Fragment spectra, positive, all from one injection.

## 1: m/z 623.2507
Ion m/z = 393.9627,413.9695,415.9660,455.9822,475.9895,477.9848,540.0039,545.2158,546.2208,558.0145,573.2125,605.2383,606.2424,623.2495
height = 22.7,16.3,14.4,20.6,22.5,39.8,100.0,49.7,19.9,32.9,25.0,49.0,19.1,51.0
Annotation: Best ion formula, uncertain: C35H35N4O7+. A better scan would help confirm this. Retention time: 5.6 min.

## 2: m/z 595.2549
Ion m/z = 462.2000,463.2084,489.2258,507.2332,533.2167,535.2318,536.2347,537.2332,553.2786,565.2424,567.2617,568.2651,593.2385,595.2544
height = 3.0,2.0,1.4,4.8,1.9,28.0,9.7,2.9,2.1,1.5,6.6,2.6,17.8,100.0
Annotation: Best ion formula, uncertain: C31H40NaO10+. A better scan would help confirm this. Retention time: 5.7 min.

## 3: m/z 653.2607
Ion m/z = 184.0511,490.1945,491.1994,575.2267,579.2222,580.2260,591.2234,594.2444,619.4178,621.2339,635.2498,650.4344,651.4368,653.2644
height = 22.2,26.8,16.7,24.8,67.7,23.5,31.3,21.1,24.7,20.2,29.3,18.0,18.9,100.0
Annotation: Precursor loses H2O to 635.2498, CH4O to 621.2339. Retention time: 5.9 min.

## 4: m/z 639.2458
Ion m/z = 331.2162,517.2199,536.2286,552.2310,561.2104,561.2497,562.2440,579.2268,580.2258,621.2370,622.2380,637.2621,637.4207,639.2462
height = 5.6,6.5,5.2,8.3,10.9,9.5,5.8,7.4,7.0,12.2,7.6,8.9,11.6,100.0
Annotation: The ion is C35H35N4O8+. Retention time: 5.9 min.

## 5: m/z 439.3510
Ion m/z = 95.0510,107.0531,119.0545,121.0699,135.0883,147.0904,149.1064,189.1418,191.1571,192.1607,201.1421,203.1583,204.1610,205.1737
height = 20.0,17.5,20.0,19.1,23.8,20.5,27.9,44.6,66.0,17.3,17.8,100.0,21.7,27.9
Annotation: Not annotated. Retention time: 5.9 min.

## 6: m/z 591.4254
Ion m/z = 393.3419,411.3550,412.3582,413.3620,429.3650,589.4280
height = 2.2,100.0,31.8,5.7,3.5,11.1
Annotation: Best ion formula, uncertain: C35H59O7+. A better scan would help confirm this. Some main peaks are unassigned, so the spectrum may be mixed. Retention time: 6.0 min.

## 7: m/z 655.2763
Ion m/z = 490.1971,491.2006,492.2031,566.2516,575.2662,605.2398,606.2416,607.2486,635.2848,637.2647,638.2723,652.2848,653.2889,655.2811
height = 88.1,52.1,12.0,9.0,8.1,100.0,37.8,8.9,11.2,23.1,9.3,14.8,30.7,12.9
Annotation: Best ion formula, uncertain: C36H39N4O8+. (p = 0.67). Retention time: 6.1 min.
Peak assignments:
- 655.2811: C36H39N4O8+ precursor
- 637.2647: C36H37N4O7+ loss of H2O
- 605.2398: C35H33N4O6+ loss of CH6O2
- 575.2662: C35H35N4O4+ loss of CH4O4
- 491.2006: C34H25N3O+•
- 490.1971: C27H28N3O6+

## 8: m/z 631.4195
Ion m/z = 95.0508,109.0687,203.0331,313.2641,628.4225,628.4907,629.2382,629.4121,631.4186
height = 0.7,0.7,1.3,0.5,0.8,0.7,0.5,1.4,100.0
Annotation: Best ion formula, uncertain: C35H60NaO8+. A better scan would help confirm this. Retention time: 6.1 min.

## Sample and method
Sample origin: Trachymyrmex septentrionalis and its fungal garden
Mass spectrometer: impact HD
Latitude and longitude as deposited: 35.86 N, 78.76 W
Material: fungus garden
Extract: dichloromethane:methanol 2:1
Title: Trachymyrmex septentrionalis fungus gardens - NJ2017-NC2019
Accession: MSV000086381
